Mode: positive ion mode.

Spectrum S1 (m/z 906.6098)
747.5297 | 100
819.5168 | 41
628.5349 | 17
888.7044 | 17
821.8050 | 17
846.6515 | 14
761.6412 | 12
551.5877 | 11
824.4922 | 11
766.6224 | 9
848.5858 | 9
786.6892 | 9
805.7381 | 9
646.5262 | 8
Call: Ion formula probably C47H89NO13P+. Eluted at 18.2 min.

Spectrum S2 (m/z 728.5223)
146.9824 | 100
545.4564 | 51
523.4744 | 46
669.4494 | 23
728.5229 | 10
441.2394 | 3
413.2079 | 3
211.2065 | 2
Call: Neutral losses: C3H9N to 669.4494. Fragments: 669.4494 C35H67NaO8P+, 545.4564 C33H62NaO4+, 523.4744 C33H63O4+, 146.9824 C2H5NaO4P+. Ion C38H76NNaO8P+, likely [M+Na]+ of C38H76NO8P; structure open. Class: Glycerophospholipids. Eluted at 18.3 min.

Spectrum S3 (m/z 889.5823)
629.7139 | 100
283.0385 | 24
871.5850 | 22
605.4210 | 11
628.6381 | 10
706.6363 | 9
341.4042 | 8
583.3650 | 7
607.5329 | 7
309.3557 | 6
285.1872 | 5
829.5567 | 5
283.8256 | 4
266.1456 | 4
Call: Ion formula probably C47H86O13P+. This scan alone may not settle the call. Some main peaks are unassigned, so the spectrum may be mixed. Eluted at 18.6 min.

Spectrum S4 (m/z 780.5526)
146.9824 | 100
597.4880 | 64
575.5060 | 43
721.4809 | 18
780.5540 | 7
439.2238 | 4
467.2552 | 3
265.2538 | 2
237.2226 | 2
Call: Neutral losses: C3H9N to 721.4809. Ion C42H80NNaO8P+, likely [M+Na]+ of C42H80NO8P; structure open. Class: Glycerophospholipids. Eluted at 18.8 min.

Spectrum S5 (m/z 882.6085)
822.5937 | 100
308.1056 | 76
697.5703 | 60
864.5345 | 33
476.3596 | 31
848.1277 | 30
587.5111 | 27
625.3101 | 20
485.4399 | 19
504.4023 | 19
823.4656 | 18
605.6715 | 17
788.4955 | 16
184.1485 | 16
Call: Ion formula probably C45H89NO13P+. Another ion of the same compound would help confirm this. Eluted at 18.8 min.

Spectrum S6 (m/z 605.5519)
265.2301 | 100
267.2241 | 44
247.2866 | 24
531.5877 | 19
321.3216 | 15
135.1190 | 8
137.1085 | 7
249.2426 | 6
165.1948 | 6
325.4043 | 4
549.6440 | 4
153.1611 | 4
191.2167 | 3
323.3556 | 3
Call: Ion formula probably C39H73O4+. This scan alone may not settle the call. Some main peaks are unassigned, so the spectrum may be mixed. Eluted at 18.9 min.

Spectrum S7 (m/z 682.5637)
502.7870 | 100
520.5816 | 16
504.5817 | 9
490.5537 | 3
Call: Likely inorganic or metal-containing ion. This scan alone may not settle the call. Eluted at 19.2 min.

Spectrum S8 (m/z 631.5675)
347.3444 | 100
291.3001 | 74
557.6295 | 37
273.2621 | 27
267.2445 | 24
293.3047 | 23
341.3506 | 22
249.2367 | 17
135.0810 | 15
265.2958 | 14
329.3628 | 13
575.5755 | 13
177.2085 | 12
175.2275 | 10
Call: Ion formula probably C41H75O4+. This scan alone may not settle the call. Some main peaks are unassigned, so the spectrum may be mixed. Eluted at 19.2 min.

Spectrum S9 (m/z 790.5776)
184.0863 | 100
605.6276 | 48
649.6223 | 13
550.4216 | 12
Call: Ion formula probably C46H81NO7P+. Class: Glycerophospholipids. This scan alone may not settle the call. Eluted at 19.3 min.

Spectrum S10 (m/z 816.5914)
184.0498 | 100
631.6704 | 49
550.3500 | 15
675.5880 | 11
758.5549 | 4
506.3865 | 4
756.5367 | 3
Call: Ion formula probably C48H83NO7P+. This scan alone may not settle the call. Eluted at 19.4 min.

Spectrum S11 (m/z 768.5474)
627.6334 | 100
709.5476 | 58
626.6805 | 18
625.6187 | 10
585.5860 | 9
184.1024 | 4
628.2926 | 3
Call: Composition C43H77NO8P+; not identified further. The selected precursor is its M+2 isotope peak. Eluted at 19.4 min.

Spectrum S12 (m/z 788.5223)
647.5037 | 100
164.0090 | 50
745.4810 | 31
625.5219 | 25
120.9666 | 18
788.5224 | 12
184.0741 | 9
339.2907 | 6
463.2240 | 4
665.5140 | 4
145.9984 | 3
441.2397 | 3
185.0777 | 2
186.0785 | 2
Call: Neutral losses: C2H8NO4P to 647.5037. Ion formula probably C43H76NNaO8P+. Class: Glycerophospholipids. Eluted at 19.4 min.

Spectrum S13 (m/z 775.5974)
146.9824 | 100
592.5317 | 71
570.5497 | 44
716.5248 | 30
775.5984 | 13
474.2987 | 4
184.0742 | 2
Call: Neutral losses: C3H9N to 716.5248. Ion formula probably C42H84N2O8P+. Class: Glycerophospholipids. This scan alone may not settle the call. Eluted at 19.5 min.

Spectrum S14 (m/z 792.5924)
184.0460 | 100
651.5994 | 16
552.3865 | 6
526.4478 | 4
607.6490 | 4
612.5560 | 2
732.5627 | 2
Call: Ion formula probably C46H83NO7P+. This scan alone may not settle the call. Eluted at 19.9 min.

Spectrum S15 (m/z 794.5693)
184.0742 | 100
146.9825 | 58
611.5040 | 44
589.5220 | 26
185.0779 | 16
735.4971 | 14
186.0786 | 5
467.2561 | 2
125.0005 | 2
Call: Neutral losses: C3H9N to 735.4971. Ion formula probably C43H82NNaO8P+. Class: Glycerophospholipids. Eluted at 19.9 min.

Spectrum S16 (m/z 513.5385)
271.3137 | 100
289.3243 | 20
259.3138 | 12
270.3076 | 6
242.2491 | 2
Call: Likely inorganic or metal-containing ion. This scan alone may not settle the call. Eluted at 19.9 min.

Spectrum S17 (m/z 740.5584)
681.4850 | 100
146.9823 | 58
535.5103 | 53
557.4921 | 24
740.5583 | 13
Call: Neutral losses: C3H9N to 681.4850. A weak lead: PC O-32:1, C40H80NO7P, [M+Na]+. Eluted at 19.9 min.

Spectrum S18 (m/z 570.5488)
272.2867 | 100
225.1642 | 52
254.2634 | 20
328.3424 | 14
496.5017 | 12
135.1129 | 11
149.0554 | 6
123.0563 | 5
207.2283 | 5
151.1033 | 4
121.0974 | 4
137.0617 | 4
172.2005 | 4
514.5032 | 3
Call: Small ions: 135.1129 C5H15N2O2+, 123.0563 C6H7N2O+. Eluted at 20.0 min.

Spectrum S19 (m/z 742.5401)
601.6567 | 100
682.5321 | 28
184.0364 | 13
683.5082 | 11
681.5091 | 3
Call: Ion formula probably C41H77NO8P+. This scan alone may not settle the call. Some main peaks are unassigned, so the spectrum may be mixed. Eluted at 20.0 min.

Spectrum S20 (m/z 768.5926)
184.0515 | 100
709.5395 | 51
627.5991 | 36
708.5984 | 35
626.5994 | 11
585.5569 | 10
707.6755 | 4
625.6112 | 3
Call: Ion formula probably C44H83NO7P+. This scan alone may not settle the call. Eluted at 20.1 min.

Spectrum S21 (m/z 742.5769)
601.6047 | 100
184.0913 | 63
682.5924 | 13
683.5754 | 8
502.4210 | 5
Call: Ion formula probably C42H81NO7P+. This scan alone may not settle the call. Eluted at 20.1 min.

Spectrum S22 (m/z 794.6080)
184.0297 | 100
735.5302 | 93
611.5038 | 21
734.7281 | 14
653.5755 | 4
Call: Likely the lipid PC 38:3 (C46H86NO8P, [M+H-H2O]+). This scan alone may not settle the call. Eluted at 20.2 min.

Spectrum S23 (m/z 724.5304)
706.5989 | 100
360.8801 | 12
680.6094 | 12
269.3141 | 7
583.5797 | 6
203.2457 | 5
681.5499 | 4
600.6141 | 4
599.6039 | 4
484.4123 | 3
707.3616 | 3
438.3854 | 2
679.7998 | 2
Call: Composition C41H75NO7P+; not identified further. This scan alone may not settle the call. Some main peaks are unassigned, so the spectrum may be mixed. Eluted at 20.2 min.

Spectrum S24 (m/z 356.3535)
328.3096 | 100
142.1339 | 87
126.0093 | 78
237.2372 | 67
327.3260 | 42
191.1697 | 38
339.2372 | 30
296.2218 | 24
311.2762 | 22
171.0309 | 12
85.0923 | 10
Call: Composition C22H46NO2+; not identified further. Some main peaks are unassigned, so the spectrum may be mixed. Eluted at 20.2 min.

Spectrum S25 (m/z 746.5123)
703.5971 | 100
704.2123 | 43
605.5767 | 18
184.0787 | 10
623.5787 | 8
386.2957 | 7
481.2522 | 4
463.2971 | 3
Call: Ion formula probably C41H74NNaO7P+. This scan alone may not settle the call. Some main peaks are unassigned, so the spectrum may be mixed. Eluted at 20.3 min.

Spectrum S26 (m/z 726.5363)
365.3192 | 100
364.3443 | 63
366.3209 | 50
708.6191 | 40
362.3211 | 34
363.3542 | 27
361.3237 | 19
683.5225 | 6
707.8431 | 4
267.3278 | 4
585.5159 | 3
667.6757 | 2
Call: Ion formula probably C41H75NO7P+. The selected precursor is its M+2 isotope peak. Eluted at 20.3 min.

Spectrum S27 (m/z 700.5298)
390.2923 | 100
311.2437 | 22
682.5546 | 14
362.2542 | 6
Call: Ion formula probably C39H75NO7P+. Eluted at 20.4 min.

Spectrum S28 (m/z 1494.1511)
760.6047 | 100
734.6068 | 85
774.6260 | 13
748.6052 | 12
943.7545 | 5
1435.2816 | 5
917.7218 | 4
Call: Ion formula probably C80H164N2NaO16P2+. Another ion of the same compound would help confirm this. Some main peaks are unassigned, so the spectrum may be mixed. Eluted at 20.4 min.

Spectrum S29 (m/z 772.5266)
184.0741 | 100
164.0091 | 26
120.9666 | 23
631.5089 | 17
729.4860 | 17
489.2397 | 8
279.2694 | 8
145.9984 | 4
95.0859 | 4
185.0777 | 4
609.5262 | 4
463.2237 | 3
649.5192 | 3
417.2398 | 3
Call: Neutral losses: C2H8NO4P to 631.5089. Ion formula probably C43H76NNaO7P+. Class: Glycerophospholipids. Eluted at 20.4 min.

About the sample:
Organism or sample type: Homo sapiens
Mass spectrometer: LTQ Orbitrap Velos
Sample: strain: HEK293T; material: cells; time: 48 h; treatment: viral protein orf6 plasmid
Project: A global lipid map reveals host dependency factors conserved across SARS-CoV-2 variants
